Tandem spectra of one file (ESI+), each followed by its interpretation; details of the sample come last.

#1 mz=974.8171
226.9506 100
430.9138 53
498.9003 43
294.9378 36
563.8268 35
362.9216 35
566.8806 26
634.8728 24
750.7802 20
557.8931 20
Best ion formula, uncertain: C63H108NO6+. Some main peaks are unassigned, so the spectrum may be mixed. RT 11.0 min.

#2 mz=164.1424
135.1037 100
134.0971 52 C9H12N+ (C2H6 lost)
136.1086 17
148.1114 17 C10H14N+ (CH4 lost)
147.0866 15
164.1429 13 precursor
94.0624 13
118.0642 10
162.1306 10
149.1182 9
C11H18N+; most likely C11H17N as [M+H]+. No structure assigned. This scan alone may not settle the call. Estimated probability 0.81. RT 8.8 min.

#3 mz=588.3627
184.0723 100 C5H15NO4P+
387.2840 46
405.2919 19
131.0808 15
149.1329 14 C11H17+
149.0576 14
571.3594 14
288.1826 14 C14H26NO5+
155.0723 13
229.1939 13 C17H25+
Tentatively the lipid PC 22:3 (C30H54NO8P, [M+H]+). This scan alone may not settle the call. Estimated probability 0.66. RT 5.6 min.

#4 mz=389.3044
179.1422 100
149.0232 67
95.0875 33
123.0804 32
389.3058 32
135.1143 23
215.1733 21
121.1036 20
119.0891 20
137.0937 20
Best ion formula, uncertain: C25H41O3+. Some main peaks are unassigned, so the spectrum may be mixed. RT 9.2 min.

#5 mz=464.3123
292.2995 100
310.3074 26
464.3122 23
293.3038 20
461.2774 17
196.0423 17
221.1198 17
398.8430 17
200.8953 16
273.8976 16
Composition C23H47NO6P+; not identified further. This scan alone may not settle the call. RT 6.5 min.

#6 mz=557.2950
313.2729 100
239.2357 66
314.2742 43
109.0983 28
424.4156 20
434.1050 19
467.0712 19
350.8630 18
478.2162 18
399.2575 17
Best ion formula, uncertain: C25H49O11S+. This scan alone may not settle the call. RT 6.4 min.

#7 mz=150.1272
135.1034 100
134.0956 62 C9H12N+ (CH4 lost)
150.1264 35 precursor
120.0794 29 C8H10N+ (C2H6 lost)
136.1076 16
106.0017 10
122.0227 9
97.0229 8
121.0833 8
133.0899 7
Best ion formula, uncertain: C10H16N+. This scan alone may not settle the call. Estimated probability 0.77. RT 2.7 min.

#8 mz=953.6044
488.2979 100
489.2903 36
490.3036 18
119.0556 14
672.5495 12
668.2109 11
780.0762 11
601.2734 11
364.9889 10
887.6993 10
Composition C52H86N2NaO12+; not identified further. This scan alone may not settle the call. Estimated probability 0.97. RT 4.7 min.

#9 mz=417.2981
385.2711 100 C23H38NaO3+ (CH4O lost)
417.2976 49 precursor
386.2702 30
150.1292 22
387.2821 18
193.1568 14
363.2901 10
167.1421 8
197.9755 8
370.2043 8
C24H42NaO4+; most likely C24H42O4 as [M+Na]+. No structure assigned. This scan alone may not settle the call. Estimated probability 0.76. RT 9.0 min.

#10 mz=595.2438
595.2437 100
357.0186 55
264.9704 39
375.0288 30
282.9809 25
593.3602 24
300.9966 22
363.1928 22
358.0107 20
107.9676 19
Best ion formula, uncertain: C28H45KO9P+. Another ion of the same compound would help confirm this. Estimated probability 0.78. RT 6.3 min.

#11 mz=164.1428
135.1041 100
134.0959 92 C9H12N+ (C2H6 lost)
120.0776 19
97.9899 18
121.0832 18
164.1436 17 precursor
155.0653 14
137.1056 14
149.1250 12
134.0284 9
C11H18N+; most likely C11H17N as [M+H]+. No structure assigned. This scan alone may not settle the call. Estimated probability 0.74. RT 7.1 min.

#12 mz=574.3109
184.0739 100
185.0791 19
104.1075 13 C5H14NO+
574.3122 11 precursor
418.4548 9
474.4070 8
435.9977 8
124.9953 8
337.0889 8
481.3503 8 C28H49O6+ (NO3P lost)
Best ion formula, uncertain: C28H49NO9P+. This scan alone may not settle the call. Estimated probability 0.58. RT 4.8 min.

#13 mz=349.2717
179.1434 100 C12H19O+ (C10H18O2 lost)
123.0798 41 C8H11O+
180.1462 13
349.2767 12 precursor
110.0686 11
135.0805 10 C9H11O+
293.2094 9 C18H29O3+ (C4H8 lost)
107.0854 7 C8H11+
123.1199 6
124.0816 6
C22H37O3+; most likely C22H36O3 as [M+H]+. No structure assigned. This scan alone may not settle the call. Estimated probability 0.79. RT 7.0 min.
Chance of each structure for C22H36O3 [M+H]+: 12,15-Epoxy-13,14-dimethyleicosa-10,12,14-trienoic acid, CCCCCc1oc(C=CCCCCCCCCC(=O)O)c(C)c1C, p=41%; 10-(4-octylfuran-3-yl)dec-8-enoic acid, CCCCCCCCc1cocc1CC=CCCCCCCC(=O)O, p=3%; something else, p=56%

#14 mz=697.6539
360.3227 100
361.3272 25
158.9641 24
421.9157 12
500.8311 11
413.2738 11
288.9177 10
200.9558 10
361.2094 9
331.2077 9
Best ion formula, uncertain: C44H86N2NaO2+. Another ion of the same compound would help confirm this. Estimated probability 0.54. RT 9.2 min.

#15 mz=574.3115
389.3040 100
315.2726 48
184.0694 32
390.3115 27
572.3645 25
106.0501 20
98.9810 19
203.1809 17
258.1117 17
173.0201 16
Best ion formula, uncertain: C28H49NO9P+. RT 6.5 min.

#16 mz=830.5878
184.0723 100 C5H15NO4P+
830.5782 19
180.1099 10
794.5997 10
200.9520 9
488.8936 9
620.4196 9
460.2357 9 C18H39NO10P+
543.8331 8
555.2536 8
Best ion formula, uncertain: C45H85NO10P+. RT 8.2 min.

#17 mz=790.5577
184.0727 100 C5H15NO4P+
790.5599 35 precursor
124.9976 22
226.9540 12
185.0773 11
788.5421 11
136.0032 11
729.5145 10 C40H74O9P+ (C2H7NO lost)
335.8662 10
605.4877 9
C42H81NO10P+; most likely C42H80NO10P as [M+H]+. No structure assigned. Estimated probability 0.75. RT 8.6 min.

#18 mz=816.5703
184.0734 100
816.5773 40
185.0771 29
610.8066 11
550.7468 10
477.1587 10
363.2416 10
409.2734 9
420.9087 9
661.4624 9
Tentatively the lipid PC 36:3;O2 (C44H82NO10P, [M+H]+). This scan alone may not settle the call. Estimated probability 0.68. RT 7.7 min.

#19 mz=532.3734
473.2996 100 C23H47NaO6P+ (C3H9N lost)
104.1054 22 C5H14NO+
474.3036 17
530.2881 16
204.0245 14
263.0789 13
430.0507 13
475.2995 13
262.0212 12
146.9785 11
Tentatively the lipid LPC O-18:0 (C26H56NO6P, [M+Na]+). Estimated probability 0.58. RT 7.0 min.

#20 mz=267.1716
98.9837 100 H4O4P+ (C12H24 lost)
143.0001 12
171.0707 11
207.1206 11
104.1067 10
131.0020 10
148.0851 9
200.9408 8
221.0403 8
154.9437 8
Best ion formula, uncertain: C12H28O4P+. Estimated probability 0.64. RT 6.3 min.

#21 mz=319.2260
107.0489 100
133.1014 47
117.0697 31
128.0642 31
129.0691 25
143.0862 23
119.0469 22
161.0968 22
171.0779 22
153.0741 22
Composition C20H31O3+; not identified further. Some main peaks are unassigned, so the spectrum may be mixed. RT 6.8 min.

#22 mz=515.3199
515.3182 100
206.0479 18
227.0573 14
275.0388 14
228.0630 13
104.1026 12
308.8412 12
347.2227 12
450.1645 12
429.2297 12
Best ion formula, uncertain: C25H48NaO9+. Another ion of the same compound would help confirm this. RT 6.7 min.

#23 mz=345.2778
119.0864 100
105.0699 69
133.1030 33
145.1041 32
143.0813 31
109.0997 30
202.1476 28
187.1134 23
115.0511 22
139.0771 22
Best ion formula, uncertain: C23H37O2+. Some main peaks are unassigned, so the spectrum may be mixed. RT 8.0 min.

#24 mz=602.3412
184.0740 100
419.2782 13 C25H39O5+ (C5H14NO4P lost)
104.1059 12 C5H14NO+
159.1158 11 C12H15+
253.1675 10
229.1554 9
155.1122 9
323.1789 9
470.1252 9
109.1037 8
Best ion formula, uncertain: C30H53NO9P+. This scan alone may not settle the call. Estimated probability 0.73. RT 5.1 min.

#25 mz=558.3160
184.0750 100
556.3102 19
104.1061 14 C5H14NO+
123.0759 10
449.4769 9
404.8720 9
211.0921 9
240.1169 9
258.1028 9
181.1506 8
Best ion formula, uncertain: C28H49NO8P+. This scan alone may not settle the call. Estimated probability 0.73. RT 5.2 min.

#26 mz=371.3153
111.0439 100 C6H7O2+
129.0539 68 C6H9O3+
101.0591 62 C5H9O2+
306.1482 15
102.0643 15
130.0600 14
158.9582 13
112.9561 12
213.1622 11
249.0183 11
Best ion formula, uncertain: C22H43O4+. This scan alone may not settle the call. Estimated probability 0.81. RT 9.2 min.

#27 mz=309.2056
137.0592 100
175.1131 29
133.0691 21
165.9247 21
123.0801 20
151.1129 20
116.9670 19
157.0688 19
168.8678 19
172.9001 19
Best ion formula, uncertain: C18H29O4+. Some main peaks are unassigned, so the spectrum may be mixed. RT 6.9 min.

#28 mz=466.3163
337.2527 100 C24H33O+ (C2H11NO5 lost)
319.2406 92 C24H31+ (C2H13NO6 lost)
412.2834 85 C26H38NO3+ (3 H2O lost)
227.1428 45 C16H19O+
338.2542 32
209.1321 31 C16H17+
199.1471 29 C15H19+
413.2899 27 C23H41O6+ (C3H3N lost)
227.1811 27 C17H23+
158.0818 26 C7H12NO3+ (*C(C)CCC(=O)NCC(=O)O)
[M+H]+ of C26H43NO6, probably glycocholic acid, CC(CCC(=O)NCC(=O)O)C1CCC2C3C(O)CC4CC(O)CCC4(C)C3CC(O)C12C. Estimated probability 0.86. RT 4.7 min.
Chance of each structure for C26H43NO6 [M+H]+: glycocholic acid, CC(CCC(=O)NCC(=O)O)C1CCC2C3C(O)CC4CC(O)CCC4(C)C3CC(O)C12C, p=86%; something else, p=14%

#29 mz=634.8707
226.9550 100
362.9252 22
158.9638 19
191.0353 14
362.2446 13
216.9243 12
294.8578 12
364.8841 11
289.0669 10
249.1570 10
Likely inorganic or metal-containing ion. This scan alone may not settle the call. Estimated probability 0.78. RT 9.7 min.

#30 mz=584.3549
525.2813 100 C29H42NaO7+ (C3H9N lost)
526.2862 24
525.3322 18
139.0464 15
370.2698 14
306.0811 13
417.2100 13
296.1461 12
426.1392 12
481.2465 12
Best ion formula, uncertain: C32H51NNaO7+. Another ion of the same compound would help confirm this. Estimated probability 0.51. RT 6.1 min.

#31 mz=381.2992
179.1436 100 C12H19O+
123.0827 53
321.2783 42 C21H37O2+ (C2H4O2 lost)
293.2092 40 C18H29O3+ (C5H12O lost)
294.2133 34
303.2724 32
119.0833 29
293.2817 29 C20H37O+ (C3H4O3 lost)
153.1256 27 C10H17O+
349.2769 26 C22H37O3+ (CH4O lost)
Best ion formula, uncertain: C23H41O4+. Estimated probability 0.81. RT 7.3 min.

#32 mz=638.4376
184.0738 100
373.2374 22
336.2561 12 C20H34NO3+
168.9326 10
329.1343 10
185.1364 10
367.1552 10 C15H28O8P+
449.1433 10
304.8810 9
163.1145 9
Tentatively the lipid PS O-26:0 (C32H64NO9P, [M+H]+). Estimated probability 0.58. RT 6.9 min.

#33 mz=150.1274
135.1042 100
134.0963 79 C9H12N+ (CH4 lost)
136.1060 18
150.1260 17 precursor
120.0823 16 C8H10N+ (C2H6 lost)
115.0529 11
93.0689 9 C7H9+ (C3H7N lost)
116.0455 7
119.0706 7
120.1000 7
Best ion formula, uncertain: C10H16N+. This scan alone may not settle the call. Estimated probability 0.83. RT 3.3 min.

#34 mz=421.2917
403.2817 100 C25H39O4+ (H2O lost)
404.2825 40
177.1762 14
375.3189 13
307.2139 13
375.2688 13
386.2792 12
401.3240 11
353.2042 11
333.2007 11
Best ion formula, uncertain: C25H41O5+. This scan alone may not settle the call. Estimated probability 0.77. RT 7.3 min.

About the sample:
Source: Acropora yongei
MS platform: maXis
Preparation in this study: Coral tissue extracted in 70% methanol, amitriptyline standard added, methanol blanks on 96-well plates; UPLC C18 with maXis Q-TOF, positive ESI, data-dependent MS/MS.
Method: C18 UPLC, positive ESI, maXis Q-TOF
Material: coral tissue extract
Extract: 70% methanol
Study: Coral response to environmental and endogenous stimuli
